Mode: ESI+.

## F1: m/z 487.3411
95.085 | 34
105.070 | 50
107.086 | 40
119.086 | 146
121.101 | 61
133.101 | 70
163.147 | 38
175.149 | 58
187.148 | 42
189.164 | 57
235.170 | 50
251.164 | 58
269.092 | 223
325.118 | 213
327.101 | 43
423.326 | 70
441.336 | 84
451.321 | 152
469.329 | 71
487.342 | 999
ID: Tentative composition C30H47O5+. (p = 0.79). Observed at 4.9 min.
Assigned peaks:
- 95.085: C7H11+
- 105.070: C8H9+
- 107.086: C8H11+
- 119.086: C9H11+
- 121.101: C9H13+
- 133.101: C10H13+
- 175.149: C13H19+
- 187.148: C14H19+
- 189.164: C14H21+
- 235.170: C15H23O2+
- 251.164: C15H23O3+
- 423.326: C29H43O2+ (CH2O2 + H2O lost)
- 441.336: C29H45O3+ (CH2O2 lost)
- 451.321: C30H43O3+ (2 H2O lost)
- 469.329: C30H45O4+ (H2O lost)
- 487.342: precursor

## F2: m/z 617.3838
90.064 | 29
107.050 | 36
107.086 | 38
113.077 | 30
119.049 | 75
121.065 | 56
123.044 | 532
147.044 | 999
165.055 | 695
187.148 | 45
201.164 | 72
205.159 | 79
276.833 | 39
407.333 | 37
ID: Tentative composition C39H53O6+. (p = 0.81). Observed at 5.0 min.
Assigned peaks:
- 119.049: C8H7O+
- 121.065: C8H9O+
- 123.044: C7H7O2+
- 147.044: C9H7O2+
- 165.055: C9H9O3+
- 187.148: C14H19+
- 201.164: C15H21+
- 205.159: C14H21O+

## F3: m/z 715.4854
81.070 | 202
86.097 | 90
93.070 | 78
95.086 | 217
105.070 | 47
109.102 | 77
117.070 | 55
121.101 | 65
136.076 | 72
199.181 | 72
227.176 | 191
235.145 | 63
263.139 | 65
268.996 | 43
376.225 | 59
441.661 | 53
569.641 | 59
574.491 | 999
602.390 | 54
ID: Low-mass fragments fit 121.101 C9H13+, 117.070 C9H9+, 109.102 C8H13+, 95.086 C7H11+, 93.070 C7H9+, 86.097 C5H12N+, 81.070 C6H9+. Observed at 5.0 min.

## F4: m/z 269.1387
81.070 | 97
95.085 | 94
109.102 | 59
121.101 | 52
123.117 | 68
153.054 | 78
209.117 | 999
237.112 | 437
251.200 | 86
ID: Tentative composition C14H21O5+. This scan alone may not settle the call. (p = 0.70). Observed at 5.1 min.
Assigned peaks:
- 81.070: C6H9+
- 95.085: C7H11+
- 109.102: C8H13+
- 121.101: C9H13+
- 123.117: C9H15+
- 153.054: C8H9O3+
- 209.117: C12H17O3+ (C2H4O2 lost)
- 237.112: C13H17O4+ (CH4O lost)

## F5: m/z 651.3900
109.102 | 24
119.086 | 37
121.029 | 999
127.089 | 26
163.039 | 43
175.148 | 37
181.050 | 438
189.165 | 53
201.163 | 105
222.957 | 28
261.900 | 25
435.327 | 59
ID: Tentative composition C39H55O8+. (p = 0.64). Observed at 5.1 min.
Assigned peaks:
- 121.029: C7H5O2+
- 163.039: C9H7O3+
- 181.050: C9H9O4+
- 189.165: C14H21+
- 201.163: C15H21+
- 435.327: C30H43O2+

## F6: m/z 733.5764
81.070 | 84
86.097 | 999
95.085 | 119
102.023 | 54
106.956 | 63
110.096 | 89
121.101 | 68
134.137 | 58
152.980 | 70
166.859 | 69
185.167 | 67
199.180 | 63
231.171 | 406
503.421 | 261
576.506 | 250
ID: Low-mass fragments fit 121.101 C9H13+, 110.096 C7H12N+, 95.085 C7H11+, 86.097 C5H12N+, 81.070 C6H9+. Observed at 6.3 min.

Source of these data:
Sample origin: Cucumis melo
MS platform: Q Exactive
Treatment: Pseudomonas 1606
Material: root
Study: bacterized plants
